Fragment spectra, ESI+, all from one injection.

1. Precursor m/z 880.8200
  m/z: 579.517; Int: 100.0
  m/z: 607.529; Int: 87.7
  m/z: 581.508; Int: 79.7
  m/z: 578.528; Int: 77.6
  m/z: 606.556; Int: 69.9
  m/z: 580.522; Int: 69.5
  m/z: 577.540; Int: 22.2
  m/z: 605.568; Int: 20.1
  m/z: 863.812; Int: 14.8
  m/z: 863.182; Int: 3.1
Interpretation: Best ion formula, uncertain: C55H108NO6+. The selected precursor is its M+2 isotope peak. RT = 1718 s

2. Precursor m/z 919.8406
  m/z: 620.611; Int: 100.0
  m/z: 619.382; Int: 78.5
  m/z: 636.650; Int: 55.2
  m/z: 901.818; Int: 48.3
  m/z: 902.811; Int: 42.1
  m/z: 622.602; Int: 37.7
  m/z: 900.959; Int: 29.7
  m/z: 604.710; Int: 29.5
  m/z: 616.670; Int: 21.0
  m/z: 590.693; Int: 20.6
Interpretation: Best ion formula, uncertain: C57H111N2O6+. This ion alone may not settle the call. RT = 1718 s

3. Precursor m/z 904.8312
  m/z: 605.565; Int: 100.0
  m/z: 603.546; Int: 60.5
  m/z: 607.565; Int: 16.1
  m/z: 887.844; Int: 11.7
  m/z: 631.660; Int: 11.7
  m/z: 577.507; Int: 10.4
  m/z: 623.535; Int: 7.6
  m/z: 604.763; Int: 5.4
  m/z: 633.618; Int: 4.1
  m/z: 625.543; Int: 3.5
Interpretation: Best ion formula, uncertain: C57H110NO6+. RT = 1734 s

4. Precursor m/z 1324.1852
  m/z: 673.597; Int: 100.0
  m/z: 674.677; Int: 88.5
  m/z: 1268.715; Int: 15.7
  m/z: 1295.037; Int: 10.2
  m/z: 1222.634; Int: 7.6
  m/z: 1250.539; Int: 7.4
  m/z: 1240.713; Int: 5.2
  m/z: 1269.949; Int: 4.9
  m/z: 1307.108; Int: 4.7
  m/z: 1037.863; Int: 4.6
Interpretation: Best ion formula, uncertain: C90H156NaO4+. This ion alone may not settle the call. Some main peaks are unassigned, so the spectrum may be mixed. RT = 1755 s

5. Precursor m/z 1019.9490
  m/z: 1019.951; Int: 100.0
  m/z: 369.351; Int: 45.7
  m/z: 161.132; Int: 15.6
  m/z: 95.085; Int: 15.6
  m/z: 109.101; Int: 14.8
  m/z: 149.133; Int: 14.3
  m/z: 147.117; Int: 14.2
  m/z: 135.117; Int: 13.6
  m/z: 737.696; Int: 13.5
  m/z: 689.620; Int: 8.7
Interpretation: Ion C72H123O2+, likely [M+H]+ of C72H122O2; structure open. A better scan would help confirm this. Estimated probability 0.70. RT = 1747 s.
Assigned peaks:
95.085 = C7H11+
109.101 = C8H13+
135.117 = C10H15+
147.117 = C11H15+
149.133 = C11H17+
161.132 = C12H17+
369.351 = C27H45+
689.620 = C48H81O2+
737.696 = C54H89+
1019.951 = precursor
Possible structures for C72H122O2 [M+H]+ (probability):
25% CC(C)CCCC(C)C1CCC2C3CC=C4CC(CCCCCCCCC=CCCCCCCCC(=O)OC5CCC6(C)C(=CCC7C6CCC6(C)C(C(C)CCCC(C)C)CCC76)C5)CCC4(C)C3CCC12C
75% something else

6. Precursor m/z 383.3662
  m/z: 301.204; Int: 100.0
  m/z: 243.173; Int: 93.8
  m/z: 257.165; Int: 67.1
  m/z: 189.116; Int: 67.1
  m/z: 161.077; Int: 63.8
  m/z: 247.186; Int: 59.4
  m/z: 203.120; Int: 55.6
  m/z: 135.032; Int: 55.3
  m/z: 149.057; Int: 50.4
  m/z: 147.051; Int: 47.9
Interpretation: Ion formula C28H47+; adduct and structure open. A better scan would help confirm this. Some main peaks are unassigned, so the spectrum may be mixed. RT = 1766 s

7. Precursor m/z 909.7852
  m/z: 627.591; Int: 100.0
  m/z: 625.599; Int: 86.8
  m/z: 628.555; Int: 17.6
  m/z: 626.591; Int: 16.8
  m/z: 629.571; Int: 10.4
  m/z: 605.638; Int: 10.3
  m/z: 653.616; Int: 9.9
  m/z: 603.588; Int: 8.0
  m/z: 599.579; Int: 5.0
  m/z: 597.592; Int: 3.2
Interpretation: Ion formula C57H106NaO6+; adduct and structure open. A better scan would help confirm this. RT = 1724 s

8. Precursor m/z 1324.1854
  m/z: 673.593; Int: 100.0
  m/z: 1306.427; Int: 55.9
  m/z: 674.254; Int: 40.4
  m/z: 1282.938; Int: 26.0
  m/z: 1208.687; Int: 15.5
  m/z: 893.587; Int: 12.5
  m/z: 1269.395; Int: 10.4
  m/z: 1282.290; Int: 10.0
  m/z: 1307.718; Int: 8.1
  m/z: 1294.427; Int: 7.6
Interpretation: Best ion formula, uncertain: C90H156NaO4+. This ion alone may not settle the call. Some main peaks are unassigned, so the spectrum may be mixed. RT = 1746 s

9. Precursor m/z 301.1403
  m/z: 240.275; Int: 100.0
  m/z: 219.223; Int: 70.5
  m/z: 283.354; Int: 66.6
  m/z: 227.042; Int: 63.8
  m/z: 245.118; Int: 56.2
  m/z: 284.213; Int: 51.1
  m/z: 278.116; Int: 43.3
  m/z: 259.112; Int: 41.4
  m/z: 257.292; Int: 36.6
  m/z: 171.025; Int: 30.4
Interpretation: Best ion formula, uncertain: C16H22NaO4+. A better scan would help confirm this. Some main peaks are unassigned, so the spectrum may be mixed. RT = 1772 s

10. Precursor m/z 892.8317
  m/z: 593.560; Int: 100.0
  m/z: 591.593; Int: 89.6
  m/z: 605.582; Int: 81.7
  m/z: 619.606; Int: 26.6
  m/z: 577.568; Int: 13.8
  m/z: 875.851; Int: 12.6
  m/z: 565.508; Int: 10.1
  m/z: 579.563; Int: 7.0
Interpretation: Ion formula C56H110NO6+; adduct and structure open. A better scan would help confirm this. RT = 1732 s

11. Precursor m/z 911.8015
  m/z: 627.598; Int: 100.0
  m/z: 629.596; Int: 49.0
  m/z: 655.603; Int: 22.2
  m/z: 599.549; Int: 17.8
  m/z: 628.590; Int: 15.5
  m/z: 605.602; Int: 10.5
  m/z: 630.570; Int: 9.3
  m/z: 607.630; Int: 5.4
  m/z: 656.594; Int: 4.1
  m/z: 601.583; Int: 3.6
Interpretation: Ion formula C57H108NaO6+; adduct and structure open. A better scan would help confirm this. RT = 1757 s

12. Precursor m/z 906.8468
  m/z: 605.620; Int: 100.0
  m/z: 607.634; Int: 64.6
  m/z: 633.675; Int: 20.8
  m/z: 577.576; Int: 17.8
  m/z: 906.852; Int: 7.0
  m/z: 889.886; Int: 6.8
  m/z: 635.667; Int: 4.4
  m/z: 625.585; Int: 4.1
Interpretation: Ion formula C57H112NO6+; adduct and structure open. A better scan would help confirm this. RT = 1764 s

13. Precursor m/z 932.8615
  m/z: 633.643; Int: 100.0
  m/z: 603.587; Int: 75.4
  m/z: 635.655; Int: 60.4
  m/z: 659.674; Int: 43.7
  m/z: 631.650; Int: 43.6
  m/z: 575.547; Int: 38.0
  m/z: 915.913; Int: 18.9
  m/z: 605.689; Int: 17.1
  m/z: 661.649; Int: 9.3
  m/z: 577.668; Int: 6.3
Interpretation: Best ion formula, uncertain: C59H114NO6+. RT = 1762 s

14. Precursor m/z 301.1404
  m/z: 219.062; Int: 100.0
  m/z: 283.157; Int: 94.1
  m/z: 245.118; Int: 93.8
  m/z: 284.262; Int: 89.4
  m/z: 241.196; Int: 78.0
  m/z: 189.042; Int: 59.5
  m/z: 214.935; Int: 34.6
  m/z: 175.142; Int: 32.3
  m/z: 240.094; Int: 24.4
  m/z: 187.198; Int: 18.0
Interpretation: Best ion formula, uncertain: C16H22NaO4+. RT = 1731 s

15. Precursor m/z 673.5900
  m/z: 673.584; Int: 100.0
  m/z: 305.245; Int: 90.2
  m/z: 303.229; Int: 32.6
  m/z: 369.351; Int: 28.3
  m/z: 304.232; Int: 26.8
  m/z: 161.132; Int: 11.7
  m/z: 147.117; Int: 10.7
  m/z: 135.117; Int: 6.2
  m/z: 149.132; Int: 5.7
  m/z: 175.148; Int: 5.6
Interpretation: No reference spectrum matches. No formula scored well. Fragments with one fitting formula: 161.132 C12H17+, 149.132 C11H17+, 147.117 C11H15+, 135.117 C10H15+. RT = 1768 s

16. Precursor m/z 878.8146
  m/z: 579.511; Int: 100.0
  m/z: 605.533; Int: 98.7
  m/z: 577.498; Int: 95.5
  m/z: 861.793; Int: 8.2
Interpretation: Ion formula C55H108NO6+; adduct and structure open. Some main peaks are unassigned, so the spectrum may be mixed. RT = 1724 s

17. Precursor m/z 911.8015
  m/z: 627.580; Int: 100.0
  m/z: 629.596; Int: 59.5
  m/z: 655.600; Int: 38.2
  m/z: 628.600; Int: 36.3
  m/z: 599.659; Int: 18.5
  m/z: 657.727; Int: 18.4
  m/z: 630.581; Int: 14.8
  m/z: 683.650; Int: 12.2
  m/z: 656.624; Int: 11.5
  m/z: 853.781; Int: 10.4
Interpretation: Ion formula C57H108NaO6+; adduct and structure open. A better scan would help confirm this. RT = 1770 s

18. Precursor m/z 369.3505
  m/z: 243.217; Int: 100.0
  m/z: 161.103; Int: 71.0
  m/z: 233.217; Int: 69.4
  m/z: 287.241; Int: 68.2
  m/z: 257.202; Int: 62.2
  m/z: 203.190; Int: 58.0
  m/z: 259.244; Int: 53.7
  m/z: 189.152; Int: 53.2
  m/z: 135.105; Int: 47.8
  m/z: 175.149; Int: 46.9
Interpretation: Best ion formula, uncertain: C27H45+. A better scan would help confirm this. Some main peaks are unassigned, so the spectrum may be mixed. RT = 1739 s

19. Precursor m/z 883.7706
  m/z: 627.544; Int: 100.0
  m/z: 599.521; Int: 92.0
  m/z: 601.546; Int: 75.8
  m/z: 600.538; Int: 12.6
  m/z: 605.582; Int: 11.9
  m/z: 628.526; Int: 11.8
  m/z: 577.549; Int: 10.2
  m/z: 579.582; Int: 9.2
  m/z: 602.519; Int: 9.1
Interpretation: Ion formula C55H104NaO6+; adduct and structure open. A better scan would help confirm this. RT = 1726 s

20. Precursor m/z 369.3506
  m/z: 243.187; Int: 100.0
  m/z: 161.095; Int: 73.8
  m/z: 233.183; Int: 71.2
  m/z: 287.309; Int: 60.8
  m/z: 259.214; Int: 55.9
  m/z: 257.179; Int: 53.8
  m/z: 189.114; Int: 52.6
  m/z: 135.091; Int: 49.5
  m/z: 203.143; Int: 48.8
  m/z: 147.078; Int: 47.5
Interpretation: Ion formula C27H45+; adduct and structure open. A better scan would help confirm this. Some main peaks are unassigned, so the spectrum may be mixed. RT = 1757 s

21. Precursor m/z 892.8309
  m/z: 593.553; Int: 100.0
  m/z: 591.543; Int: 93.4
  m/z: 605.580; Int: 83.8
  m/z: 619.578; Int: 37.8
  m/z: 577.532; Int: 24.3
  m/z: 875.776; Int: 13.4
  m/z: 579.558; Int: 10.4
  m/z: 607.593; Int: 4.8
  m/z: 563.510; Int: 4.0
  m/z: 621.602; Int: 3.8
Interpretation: Ion formula C56H110NO6+; adduct and structure open. RT = 1740 s

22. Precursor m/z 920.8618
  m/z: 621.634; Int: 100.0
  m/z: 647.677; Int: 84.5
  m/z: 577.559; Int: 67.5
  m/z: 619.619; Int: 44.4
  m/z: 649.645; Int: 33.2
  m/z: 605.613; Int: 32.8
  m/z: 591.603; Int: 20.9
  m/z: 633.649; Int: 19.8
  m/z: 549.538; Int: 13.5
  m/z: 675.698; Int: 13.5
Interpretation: Best ion formula, uncertain: C58H114NO6+. RT = 1779 s

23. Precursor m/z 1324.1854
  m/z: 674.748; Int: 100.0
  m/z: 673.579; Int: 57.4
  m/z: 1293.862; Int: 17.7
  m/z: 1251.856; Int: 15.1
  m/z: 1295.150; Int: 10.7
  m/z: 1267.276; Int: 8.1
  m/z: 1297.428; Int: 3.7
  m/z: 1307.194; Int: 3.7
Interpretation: Best ion formula, uncertain: C90H156NaO4+. This ion alone may not settle the call. Some main peaks are unassigned, so the spectrum may be mixed. RT = 1746 s

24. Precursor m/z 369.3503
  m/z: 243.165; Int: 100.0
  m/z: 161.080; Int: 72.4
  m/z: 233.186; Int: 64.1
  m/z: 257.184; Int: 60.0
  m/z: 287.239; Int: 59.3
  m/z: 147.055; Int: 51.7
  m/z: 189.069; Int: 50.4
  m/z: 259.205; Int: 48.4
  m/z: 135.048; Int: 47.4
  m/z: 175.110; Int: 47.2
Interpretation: Best ion formula, uncertain: C27H45+. A better scan would help confirm this. Some main peaks are unassigned, so the spectrum may be mixed. RT = 1722 s

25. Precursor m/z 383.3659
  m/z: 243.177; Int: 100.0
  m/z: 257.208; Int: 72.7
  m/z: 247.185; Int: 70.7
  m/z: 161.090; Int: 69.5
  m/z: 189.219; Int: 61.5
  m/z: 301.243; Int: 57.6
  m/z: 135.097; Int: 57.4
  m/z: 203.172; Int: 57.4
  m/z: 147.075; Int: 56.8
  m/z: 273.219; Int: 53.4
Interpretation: Ion formula C28H47+; adduct and structure open. A better scan would help confirm this. Some main peaks are unassigned, so the spectrum may be mixed. RT = 1722 s

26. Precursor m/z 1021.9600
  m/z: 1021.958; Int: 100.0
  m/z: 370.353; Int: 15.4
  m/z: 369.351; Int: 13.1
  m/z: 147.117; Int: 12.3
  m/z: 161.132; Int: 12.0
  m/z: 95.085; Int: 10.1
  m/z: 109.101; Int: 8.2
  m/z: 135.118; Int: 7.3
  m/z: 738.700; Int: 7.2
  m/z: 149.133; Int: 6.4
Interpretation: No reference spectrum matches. No formula scored well. Fragments with one fitting formula: 161.132 C12H17+, 149.133 C11H17+, 147.117 C11H15+, 109.101 C8H13+, 95.085 C7H11+. RT = 1750 s

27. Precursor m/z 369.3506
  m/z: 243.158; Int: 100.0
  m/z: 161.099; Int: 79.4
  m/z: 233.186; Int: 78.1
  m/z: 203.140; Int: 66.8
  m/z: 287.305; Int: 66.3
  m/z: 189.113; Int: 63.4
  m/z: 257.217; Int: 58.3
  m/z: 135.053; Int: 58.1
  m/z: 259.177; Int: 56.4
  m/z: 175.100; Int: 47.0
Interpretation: Ion formula C27H45+; adduct and structure open. A better scan would help confirm this. Some main peaks are unassigned, so the spectrum may be mixed. RT = 1767 s

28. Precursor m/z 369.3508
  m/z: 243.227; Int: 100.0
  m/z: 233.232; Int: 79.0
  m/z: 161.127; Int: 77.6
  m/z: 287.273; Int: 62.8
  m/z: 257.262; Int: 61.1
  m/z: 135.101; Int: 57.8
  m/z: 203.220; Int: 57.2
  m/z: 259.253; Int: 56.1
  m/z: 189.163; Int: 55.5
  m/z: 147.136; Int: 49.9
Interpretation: Best ion formula, uncertain: C27H45+. A better scan would help confirm this. Some main peaks are unassigned, so the spectrum may be mixed. RT = 1730 s

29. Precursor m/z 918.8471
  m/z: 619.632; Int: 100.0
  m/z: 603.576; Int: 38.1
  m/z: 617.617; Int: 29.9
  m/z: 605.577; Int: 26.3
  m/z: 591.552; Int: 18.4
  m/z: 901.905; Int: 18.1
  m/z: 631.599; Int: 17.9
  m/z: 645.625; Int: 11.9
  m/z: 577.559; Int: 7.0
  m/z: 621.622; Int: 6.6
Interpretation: Best ion formula, uncertain: C58H112NO6+. RT = 1737 s

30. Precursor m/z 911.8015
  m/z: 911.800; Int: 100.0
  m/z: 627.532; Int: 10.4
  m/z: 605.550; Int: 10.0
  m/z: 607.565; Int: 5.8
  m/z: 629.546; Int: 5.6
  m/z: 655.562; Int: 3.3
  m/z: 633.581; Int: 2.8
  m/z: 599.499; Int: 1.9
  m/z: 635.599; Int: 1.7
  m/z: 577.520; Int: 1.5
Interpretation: Ion C57H108NaO6+, likely [M+Na]+ of C57H108O6; structure open. Likely class: Glycerolipids. Estimated probability 0.85. RT = 1769 s.
Assigned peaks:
577.520 = C37H69O4+
599.499 = C37H68NaO4+
627.532 = C39H72NaO4+
629.546 = C39H74NaO4+
635.599 = C41H79O4+
655.562 = C41H76NaO4+
911.800 = precursor

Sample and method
Organism or sample type: Homo sapiens
Mass spectrometer: LTQ Velos ETD
Study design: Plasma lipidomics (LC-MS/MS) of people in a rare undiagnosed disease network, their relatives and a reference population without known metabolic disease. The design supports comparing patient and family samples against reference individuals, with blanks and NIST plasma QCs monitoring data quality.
Material: blood plasma
Method: LC-MS/MS lipidomics positive mode
Clinical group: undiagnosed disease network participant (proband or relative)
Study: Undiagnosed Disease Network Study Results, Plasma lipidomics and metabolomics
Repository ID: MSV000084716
